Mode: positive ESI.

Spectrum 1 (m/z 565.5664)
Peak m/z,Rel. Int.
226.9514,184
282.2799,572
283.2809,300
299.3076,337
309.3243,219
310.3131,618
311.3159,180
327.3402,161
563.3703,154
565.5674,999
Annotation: Ion formula probably C36H73N2O2+. It comes off at 527 s.

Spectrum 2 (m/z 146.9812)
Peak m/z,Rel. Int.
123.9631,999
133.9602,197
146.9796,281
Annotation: Likely inorganic or metal-containing ion. It comes off at 534 s.

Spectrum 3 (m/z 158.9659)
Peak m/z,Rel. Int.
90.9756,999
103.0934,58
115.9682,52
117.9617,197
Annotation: Reads as salt cluster ion (C2H2O4Na3+). A better scan would help confirm this. It comes off at 538 s.

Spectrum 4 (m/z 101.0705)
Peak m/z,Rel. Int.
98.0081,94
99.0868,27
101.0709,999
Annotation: Ion formula probably C4H9N2O+. A better scan would help confirm this. It comes off at 540 s.

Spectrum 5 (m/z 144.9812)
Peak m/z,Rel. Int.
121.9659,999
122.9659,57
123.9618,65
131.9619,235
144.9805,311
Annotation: Likely inorganic or metal-containing ion. It comes off at 542 s.

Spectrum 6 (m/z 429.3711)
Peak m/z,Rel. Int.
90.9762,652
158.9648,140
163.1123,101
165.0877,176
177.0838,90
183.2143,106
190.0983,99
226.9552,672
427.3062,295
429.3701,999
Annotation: Ion formula C29H49O2+; adduct and structure open. A better scan would help confirm this. Some main peaks are unassigned, so the spectrum may be mixed. It comes off at 545 s.

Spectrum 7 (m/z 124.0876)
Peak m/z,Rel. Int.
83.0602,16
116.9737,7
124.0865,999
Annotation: Ion formula probably C6H10N3+. A better scan would help confirm this. It comes off at 548 s.

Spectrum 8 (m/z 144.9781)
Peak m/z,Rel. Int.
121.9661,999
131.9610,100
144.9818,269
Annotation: Likely inorganic or metal-containing ion. It comes off at 549 s.

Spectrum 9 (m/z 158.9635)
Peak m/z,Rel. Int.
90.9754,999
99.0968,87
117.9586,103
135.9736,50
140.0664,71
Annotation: Likely inorganic or metal-containing ion. It comes off at 550 s.

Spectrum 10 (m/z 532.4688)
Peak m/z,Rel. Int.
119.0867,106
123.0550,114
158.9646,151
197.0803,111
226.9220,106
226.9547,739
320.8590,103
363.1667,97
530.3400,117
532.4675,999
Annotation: Ion formula C32H63NNaO3+; adduct and structure open. This ion alone may not settle the call. It comes off at 551 s.

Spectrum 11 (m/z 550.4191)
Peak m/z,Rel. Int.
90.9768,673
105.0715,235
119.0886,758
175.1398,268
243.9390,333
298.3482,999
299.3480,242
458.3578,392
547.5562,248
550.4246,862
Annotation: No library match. No formula scored well. It comes off at 551 s.

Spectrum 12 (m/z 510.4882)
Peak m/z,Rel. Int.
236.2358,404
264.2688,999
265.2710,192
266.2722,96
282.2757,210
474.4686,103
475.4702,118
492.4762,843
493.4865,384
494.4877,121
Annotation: Tentatively the lipid Cer 32:1;O2 (C32H63NO3, [M+H]+). It comes off at 552 s.

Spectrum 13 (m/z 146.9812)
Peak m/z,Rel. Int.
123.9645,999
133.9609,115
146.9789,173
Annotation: Likely inorganic or metal-containing ion. It comes off at 554 s.

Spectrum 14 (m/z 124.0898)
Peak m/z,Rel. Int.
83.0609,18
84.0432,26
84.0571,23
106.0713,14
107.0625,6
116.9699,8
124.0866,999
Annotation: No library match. No formula scored well. Precursor loses NH3 to 107.0625. It comes off at 558 s.

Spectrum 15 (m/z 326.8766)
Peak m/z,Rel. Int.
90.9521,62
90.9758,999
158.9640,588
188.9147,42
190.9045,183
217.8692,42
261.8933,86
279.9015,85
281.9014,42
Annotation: Reads as salt cluster ion (C2H6O6Cl2Na4K+). It comes off at 560 s.

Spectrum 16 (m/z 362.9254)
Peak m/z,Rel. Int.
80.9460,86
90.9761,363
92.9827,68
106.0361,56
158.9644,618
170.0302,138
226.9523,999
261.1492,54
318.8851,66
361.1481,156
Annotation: Likely inorganic or metal-containing ion. It comes off at 562 s.

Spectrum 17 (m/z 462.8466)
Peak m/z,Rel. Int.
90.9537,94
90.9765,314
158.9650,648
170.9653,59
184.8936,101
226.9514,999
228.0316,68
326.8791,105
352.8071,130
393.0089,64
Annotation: Likely inorganic or metal-containing ion. It comes off at 562 s.

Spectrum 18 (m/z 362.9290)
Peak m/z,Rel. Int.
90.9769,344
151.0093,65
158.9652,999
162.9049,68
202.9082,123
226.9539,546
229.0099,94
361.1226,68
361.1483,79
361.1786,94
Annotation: Likely inorganic or metal-containing ion. It comes off at 565 s.

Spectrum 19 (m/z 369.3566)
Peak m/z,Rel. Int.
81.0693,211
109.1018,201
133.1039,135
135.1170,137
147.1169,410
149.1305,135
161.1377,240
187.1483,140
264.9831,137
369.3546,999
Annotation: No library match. No formula scored well. Fragments with one fitting formula: 147.1169 C11H15+, 135.1170 C10H15+, 109.1018 C8H13+. It comes off at 568 s.

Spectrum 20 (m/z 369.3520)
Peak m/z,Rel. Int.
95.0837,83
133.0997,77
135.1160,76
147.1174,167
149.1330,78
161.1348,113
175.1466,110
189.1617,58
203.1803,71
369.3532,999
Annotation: Ion formula C27H45+; adduct and structure open. It comes off at 570 s.

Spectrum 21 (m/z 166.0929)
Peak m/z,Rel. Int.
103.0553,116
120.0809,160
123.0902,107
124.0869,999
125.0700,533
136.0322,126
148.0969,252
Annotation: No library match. No formula scored well. It comes off at 570 s.

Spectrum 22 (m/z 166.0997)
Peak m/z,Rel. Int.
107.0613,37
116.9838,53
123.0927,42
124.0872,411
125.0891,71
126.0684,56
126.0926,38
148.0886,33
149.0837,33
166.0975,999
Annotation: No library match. No formula scored well. Precursor loses HNCO to 123.0927. Fragments with one fitting formula: 123.0927 C7H11N2+. It comes off at 571 s.

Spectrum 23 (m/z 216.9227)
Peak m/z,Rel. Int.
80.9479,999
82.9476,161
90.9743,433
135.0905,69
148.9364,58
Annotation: Reads as salt cluster ion (C2O2ClF3Na3+). It comes off at 575 s.

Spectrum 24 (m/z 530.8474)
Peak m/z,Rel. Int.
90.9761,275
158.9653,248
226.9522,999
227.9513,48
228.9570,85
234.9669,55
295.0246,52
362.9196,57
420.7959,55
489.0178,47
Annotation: Likely inorganic or metal-containing ion. It comes off at 577 s.

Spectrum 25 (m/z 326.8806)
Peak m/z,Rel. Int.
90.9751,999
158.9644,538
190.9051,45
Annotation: Reads as salt cluster ion (C2H6O6Cl2Na4K+). It comes off at 579 s.

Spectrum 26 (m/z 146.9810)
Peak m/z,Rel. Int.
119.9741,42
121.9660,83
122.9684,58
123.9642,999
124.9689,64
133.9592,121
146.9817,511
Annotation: Likely inorganic or metal-containing ion. It comes off at 580 s.

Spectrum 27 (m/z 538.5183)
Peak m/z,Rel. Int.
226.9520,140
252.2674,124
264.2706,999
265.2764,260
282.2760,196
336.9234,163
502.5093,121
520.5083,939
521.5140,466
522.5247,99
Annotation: Tentatively the lipid Cer 34:1;O2 (C34H67NO3, [M+H]+). It comes off at 583 s.

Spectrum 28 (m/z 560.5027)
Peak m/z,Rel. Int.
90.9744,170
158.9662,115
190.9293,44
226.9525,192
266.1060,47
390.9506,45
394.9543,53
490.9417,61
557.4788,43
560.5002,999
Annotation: Ion formula probably C36H66NO3+. A better scan would help confirm this. It comes off at 586 s.

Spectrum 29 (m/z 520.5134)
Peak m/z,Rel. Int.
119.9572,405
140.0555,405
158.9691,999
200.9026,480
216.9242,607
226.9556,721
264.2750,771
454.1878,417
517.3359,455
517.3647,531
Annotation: Ion formula probably C34H66NO2+. A better scan would help confirm this. Some main peaks are unassigned, so the spectrum may be mixed. It comes off at 586 s.

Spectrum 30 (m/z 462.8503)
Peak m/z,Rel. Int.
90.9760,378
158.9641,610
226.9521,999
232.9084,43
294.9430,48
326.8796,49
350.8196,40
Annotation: Likely inorganic or metal-containing ion. It comes off at 587 s.

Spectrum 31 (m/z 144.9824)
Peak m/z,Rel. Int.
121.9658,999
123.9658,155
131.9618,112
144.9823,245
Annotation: Likely inorganic or metal-containing ion. It comes off at 587 s.

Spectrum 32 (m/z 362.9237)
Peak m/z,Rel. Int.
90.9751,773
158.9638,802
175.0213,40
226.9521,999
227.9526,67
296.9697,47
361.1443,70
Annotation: Likely inorganic or metal-containing ion. It comes off at 588 s.

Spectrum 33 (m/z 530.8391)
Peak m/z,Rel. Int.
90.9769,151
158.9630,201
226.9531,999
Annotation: Likely inorganic or metal-containing ion. It comes off at 589 s.

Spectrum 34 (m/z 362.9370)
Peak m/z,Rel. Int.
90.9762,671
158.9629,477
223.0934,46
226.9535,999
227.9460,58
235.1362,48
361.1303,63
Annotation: Likely inorganic or metal-containing ion. It comes off at 590 s.

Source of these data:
Organism: Homo sapiens
Acquired on: impact
Study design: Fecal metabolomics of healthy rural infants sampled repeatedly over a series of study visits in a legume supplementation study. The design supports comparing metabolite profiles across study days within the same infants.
Time: day 2
Clinical group: healthy
Method: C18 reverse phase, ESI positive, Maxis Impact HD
Extract: ethanol-water (9:1)
Material: feces
Dataset: Malawi Legume Study
Keywords: Stool, metabolomics
MassIVE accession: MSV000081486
